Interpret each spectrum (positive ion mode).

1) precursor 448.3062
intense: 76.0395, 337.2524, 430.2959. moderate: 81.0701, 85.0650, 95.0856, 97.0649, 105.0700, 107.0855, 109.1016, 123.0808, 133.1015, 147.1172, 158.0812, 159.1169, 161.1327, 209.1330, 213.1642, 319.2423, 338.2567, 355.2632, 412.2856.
Composition C26H42NO5+; not identified further. This scan alone may not settle the call. Estimated probability 0.98. Retention 221 s.
Peak formulas, by exact mass: 430.2959 C26H40NO4+; 412.2856 C26H38NO3+; 355.2632 C24H35O2+; 337.2524 C24H33O+; 319.2423 C24H31+; 213.1642 C16H21+; 209.1330 C16H17+; 161.1327 C12H17+; 159.1169 C12H15+; 158.0812 C7H12NO3+; 147.1172 C11H15+; 133.1015 C10H13+; 123.0808 C8H11O+; 109.1016 C8H13+; 107.0855 C8H11+; 105.0700 C8H9+; 97.0649 C6H9O+; 95.0856 C7H11+; 85.0650 C5H9O+; 81.0701 C6H9+; 76.0395 C2H6NO2+

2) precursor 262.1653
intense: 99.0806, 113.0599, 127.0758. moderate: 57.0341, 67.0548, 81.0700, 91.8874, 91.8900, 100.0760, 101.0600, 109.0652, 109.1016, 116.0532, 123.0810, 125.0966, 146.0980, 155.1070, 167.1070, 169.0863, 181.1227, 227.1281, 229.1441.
C12H24NO5+; most likely C12H20O5 as [M+NH4]+. No structure assigned. Estimated probability 0.87. Retention 179 s.
Peak formulas, by exact mass: 227.1281 C12H19O4+; 181.1227 C11H17O2+; 169.0863 C9H13O3+; 167.1070 C10H15O2+; 155.1070 C9H15O2+; 127.0758 C7H11O2+; 125.0966 C8H13O+; 123.0810 C8H11O+; 113.0599 C6H9O2+; 109.1016 C8H13+; 109.0652 C7H9O+; 101.0600 C5H9O2+; 99.0806 C6H11O+; 81.0700 C6H9+; 67.0548 C5H7+; 57.0341 C3H5O+

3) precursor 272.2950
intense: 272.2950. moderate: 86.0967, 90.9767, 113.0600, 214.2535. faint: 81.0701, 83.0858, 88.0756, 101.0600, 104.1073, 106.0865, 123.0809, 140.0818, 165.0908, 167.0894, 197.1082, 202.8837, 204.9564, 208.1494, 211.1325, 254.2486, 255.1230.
Fragments with one fitting formula: 104.1073 C5H14NO+, 88.0756 C4H10NO+, 86.0967 C5H12N+. No confident formula. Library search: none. Retention 268 s.

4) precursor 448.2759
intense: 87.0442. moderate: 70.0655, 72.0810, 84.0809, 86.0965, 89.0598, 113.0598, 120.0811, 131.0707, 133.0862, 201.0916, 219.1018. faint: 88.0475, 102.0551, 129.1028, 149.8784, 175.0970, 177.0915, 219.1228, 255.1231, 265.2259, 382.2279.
Tentative composition C18H42NO11+. Estimated probability 0.66. Retention 144 s.
Peak formulas, by exact mass: 219.1228 C10H19O5+; 219.1018 C13H15O3+; 201.0916 C13H13O2+; 175.0970 C8H15O4+; 133.0862 C6H13O3+; 131.0707 C6H11O3+; 113.0598 C6H9O2+; 89.0598 C4H9O2+; 87.0442 C4H7O2+

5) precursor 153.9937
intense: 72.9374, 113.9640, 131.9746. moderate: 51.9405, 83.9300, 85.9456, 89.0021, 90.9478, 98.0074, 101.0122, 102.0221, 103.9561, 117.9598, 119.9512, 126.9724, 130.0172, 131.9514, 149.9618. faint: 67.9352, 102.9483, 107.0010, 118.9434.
Reads as inorganic or metal-containing ion. Estimated probability 0.80. Retention 504 s.

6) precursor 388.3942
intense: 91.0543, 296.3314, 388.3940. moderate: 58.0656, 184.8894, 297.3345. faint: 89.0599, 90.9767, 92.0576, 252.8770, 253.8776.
Formula candidates: C27H50N+, score 0.62. If C27H50N+: assigned ions: 296.3314 C20H42N+, 91.0543 C7H7+, 58.0656 C3H8N+. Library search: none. Retention 374 s.

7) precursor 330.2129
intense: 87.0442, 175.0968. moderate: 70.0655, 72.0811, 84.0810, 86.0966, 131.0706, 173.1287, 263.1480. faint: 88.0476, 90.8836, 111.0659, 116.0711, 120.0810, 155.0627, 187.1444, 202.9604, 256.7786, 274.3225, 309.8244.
Fragments with one fitting formula: 173.1287 C8H17N2O2+, 87.0442 C4H7O2+, 86.0966 C5H12N+, 84.0810 C5H10N+, 72.0811 C4H10N+, 70.0655 C4H8N+. No confident formula. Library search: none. Retention 127 s.

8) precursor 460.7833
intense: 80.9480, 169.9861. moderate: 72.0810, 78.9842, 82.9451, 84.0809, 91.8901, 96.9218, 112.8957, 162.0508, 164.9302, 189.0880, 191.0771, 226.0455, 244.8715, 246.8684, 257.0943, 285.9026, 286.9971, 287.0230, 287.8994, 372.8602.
Reads as inorganic or metal-containing ion. Estimated probability 0.65. Retention 16 s.

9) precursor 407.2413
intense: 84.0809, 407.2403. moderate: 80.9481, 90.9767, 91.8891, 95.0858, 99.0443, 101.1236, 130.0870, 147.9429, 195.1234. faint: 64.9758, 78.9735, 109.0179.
Fragments with one fitting formula: 130.0870 C6H12NO2+, 99.0443 C5H7O2+, 95.0858 C7H11+, 84.0809 C5H10N+. No confident formula. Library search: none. Retention 293 s.

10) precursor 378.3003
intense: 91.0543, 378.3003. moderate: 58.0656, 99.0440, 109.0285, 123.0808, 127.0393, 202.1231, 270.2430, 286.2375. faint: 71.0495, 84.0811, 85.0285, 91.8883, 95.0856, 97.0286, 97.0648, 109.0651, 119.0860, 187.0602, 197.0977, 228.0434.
C23H40NO3+; most likely C23H40NO3 as [M]+. No structure assigned. Estimated probability 0.82. Retention 208 s.
Candidates for C23H40NO3 [M]+, with the chance of each: C[N+](C)(CCCCCCCCCCCCC(O)C(=O)O)Cc1ccccc1 (in silico): 0.20; other: 0.80
Peak formulas, by exact mass: 378.3003 precursor; 286.2375 C16H32NO3+; 270.2430 C16H32NO2+; 202.1231 C13H16NO+; 127.0393 C6H7O3+; 123.0808 C8H11O+; 119.0860 C9H11+; 109.0651 C7H9O+; 109.0285 C6H5O2+; 99.0440 C5H7O2+; 97.0648 C6H9O+; 97.0286 C5H5O2+; 95.0856 C7H11+; 91.0543 C7H7+; 85.0285 C4H5O2+; 84.0811 C5H10N+; 71.0495 C4H7O+; 58.0656 C3H8N+

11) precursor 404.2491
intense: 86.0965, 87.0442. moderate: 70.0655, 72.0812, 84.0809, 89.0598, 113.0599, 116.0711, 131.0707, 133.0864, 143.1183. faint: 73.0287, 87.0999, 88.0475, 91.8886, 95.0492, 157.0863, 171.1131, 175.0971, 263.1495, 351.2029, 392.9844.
Fragments with one fitting formula: 143.1183 C7H15N2O+, 133.0864 C6H13O3+, 131.0707 C6H11O3+, 116.0711 C5H10NO2+, 113.0599 C6H9O2+, 89.0598 C4H9O2+, 87.0442 C4H7O2+, 86.0965 C5H12N+, 84.0809 C5H10N+, 72.0812 C4H10N+, 70.0655 C4H8N+. No confident formula. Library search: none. Retention 136 s.

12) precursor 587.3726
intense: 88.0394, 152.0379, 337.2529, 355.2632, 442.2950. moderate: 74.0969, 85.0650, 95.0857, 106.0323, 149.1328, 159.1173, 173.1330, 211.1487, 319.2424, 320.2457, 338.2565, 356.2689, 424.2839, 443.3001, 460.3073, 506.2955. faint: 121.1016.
Fragments with one fitting formula: 173.1330 C13H17+, 159.1173 C12H15+, 149.1328 C11H17+, 95.0857 C7H11+, 88.0394 C3H6NO2+, 85.0650 C5H9O+, 74.0969 C4H12N+. No confident formula. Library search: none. Retention 207 s.

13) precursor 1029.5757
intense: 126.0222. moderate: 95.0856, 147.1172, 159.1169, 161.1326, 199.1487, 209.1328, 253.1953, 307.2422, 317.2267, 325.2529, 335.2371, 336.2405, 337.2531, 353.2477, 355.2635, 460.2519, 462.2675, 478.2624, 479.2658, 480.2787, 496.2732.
Fragments with one fitting formula: 161.1326 C12H17+, 159.1169 C12H15+, 147.1172 C11H15+, 95.0856 C7H11+. No confident formula. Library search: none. Retention 204 s.

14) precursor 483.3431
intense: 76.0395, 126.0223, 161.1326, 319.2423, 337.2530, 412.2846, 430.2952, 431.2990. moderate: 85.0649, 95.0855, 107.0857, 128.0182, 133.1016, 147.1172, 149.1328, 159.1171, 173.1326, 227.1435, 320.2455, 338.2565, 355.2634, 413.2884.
Likely glycohyocholic acid, CC(CCC(=O)NCC(=O)O)C1CCC2C3C(O)C(O)C4CC(O)CCC4(C)C3CCC12C or a close isomer (C26H43NO6, [M+NH4]+). Class: Steroids and steroid derivatives. Estimated probability 0.77. Retention 220 s.
Candidates for C26H43NO6 [M+NH4]+, with the chance of each: glycohyocholic acid, CC(CCC(=O)NCC(=O)O)C1CCC2C3C(O)C(O)C4CC(O)CCC4(C)C3CCC12C: 0.42; CC(CCC(=O)NCC(=O)O)C1CCC2C3(O)CCC4CC(O)CCC4(C)C3CC(O)C12C: 0.06; CC(CCC(=O)NCC(=O)O)C1CCC2C3CC(O)C4(O)CC(O)CCC4(C)C3CCC12C: 0.05; other: 0.47
Peak formulas, by exact mass: 430.2952 C26H40NO4+; 412.2846 C26H38NO3+; 355.2634 C24H35O2+; 337.2530 C24H33O+; 319.2423 C24H31+; 227.1435 C16H19O+; 173.1326 C13H17+; 161.1326 C12H17+; 159.1171 C12H15+; 149.1328 C11H17+; 147.1172 C11H15+; 133.1016 C10H13+; 107.0857 C8H11+; 95.0855 C7H11+; 85.0649 C5H9O+; 76.0395 C2H6NO2+

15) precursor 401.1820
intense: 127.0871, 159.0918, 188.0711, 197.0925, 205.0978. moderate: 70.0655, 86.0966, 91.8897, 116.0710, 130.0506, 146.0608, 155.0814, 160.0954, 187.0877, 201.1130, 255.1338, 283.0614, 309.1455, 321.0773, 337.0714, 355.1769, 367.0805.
C20H25N4O5+; most likely C20H24N4O5 as [M+H]+. No structure assigned. Estimated probability 0.90. Retention 183 s.
Candidates for C20H24N4O5 [M+H]+, with the chance of each: CC(C)C1N=C(O)C(CC(=O)NC(Cc2c[nH]c3ccccc23)C(=O)O)N=C1O (in silico): 0.06; CC=C(NC(=O)C(C)NC(C)=O)C(=O)NC(Cc1c[nH]c2ccccc12)C(=O)O (in silico): 0.04; other: 0.90
Peak formulas, by exact mass: 355.1769 C19H23N4O3+; 309.1455 C15H21N2O5+; 283.0614 C16H11O5+; 255.1338 C12H19N2O4+; 205.0978 C11H13N2O2+; 197.0925 C9H13N2O3+; 188.0711 C11H10NO2+; 187.0877 C11H11N2O+; 159.0918 C10H11N2+; 155.0814 C7H11N2O2+; 146.0608 C9H8NO+; 130.0506 C5H8NO3+; 127.0871 C6H11N2O+; 116.0710 C5H10NO2+; 86.0966 C5H12N+; 70.0655 C4H8N+

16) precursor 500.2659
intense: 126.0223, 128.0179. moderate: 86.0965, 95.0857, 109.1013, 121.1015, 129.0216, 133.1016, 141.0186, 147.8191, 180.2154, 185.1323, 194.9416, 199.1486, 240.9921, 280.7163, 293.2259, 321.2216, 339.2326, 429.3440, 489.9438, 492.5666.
Tentative composition C25H42NO7S+. This scan alone may not settle the call. Estimated probability 0.64. Retention 191 s.
Peak formulas, by exact mass: 339.2326 C23H31O2+; 321.2216 C23H29O+; 293.2259 C22H29+; 199.1486 C15H19+; 185.1323 C14H17+; 141.0186 C6H5O4+; 133.1016 C10H13+; 126.0223 C2H8NO3S+; 121.1015 C9H13+; 109.1013 C8H13+; 95.0857 C7H11+; 86.0965 C5H12N+

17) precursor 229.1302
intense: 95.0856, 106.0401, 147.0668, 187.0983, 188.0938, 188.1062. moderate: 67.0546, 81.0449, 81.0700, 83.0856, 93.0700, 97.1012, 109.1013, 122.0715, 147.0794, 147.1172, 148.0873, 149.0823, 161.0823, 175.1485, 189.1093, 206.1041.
Fragments with one fitting formula: 147.1172 C11H15+, 122.0715 C6H8N3+, 109.1013 C8H13+, 97.1012 C7H13+, 95.0856 C7H11+, 93.0700 C7H9+, 83.0856 C6H11+, 81.0700 C6H9+, 81.0449 C4H5N2+, 67.0546 C5H7+. No confident formula. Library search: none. Retention 466 s.

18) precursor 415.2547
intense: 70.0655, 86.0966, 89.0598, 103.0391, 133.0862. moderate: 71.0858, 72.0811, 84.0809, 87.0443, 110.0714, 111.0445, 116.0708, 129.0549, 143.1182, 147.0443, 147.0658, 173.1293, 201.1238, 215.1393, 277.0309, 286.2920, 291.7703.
Tentative composition C19H35N4O6+. Estimated probability 0.74. Retention 149 s.
Peak formulas, by exact mass: 215.1393 C10H19N2O3+; 201.1238 C9H17N2O3+; 173.1293 C8H17N2O2+; 147.0443 C9H7O2+; 143.1182 C7H15N2O+; 133.0862 C6H13O3+; 129.0549 C6H9O3+; 116.0708 C5H10NO2+; 111.0445 C6H7O2+; 110.0714 C5H8N3+; 103.0391 C4H7O3+; 89.0598 C4H9O2+; 87.0443 C4H7O2+; 86.0966 C5H12N+; 84.0809 C5H10N+; 72.0811 C4H10N+; 71.0858 C5H11+; 70.0655 C4H8N+

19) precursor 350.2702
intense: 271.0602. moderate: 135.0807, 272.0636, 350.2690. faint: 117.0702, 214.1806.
Composition C21H36NO3+; not identified further. This scan alone may not settle the call. Some main peaks are unassigned, so the spectrum may be mixed. Retention 194 s.

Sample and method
Species: Mus musculus
Instrument: Q Exactive
Material: feces
Treatment: mono-colonized with Bacteroides ovatus
Study: Mono-Colonized GF Reporter Mice
MassIVE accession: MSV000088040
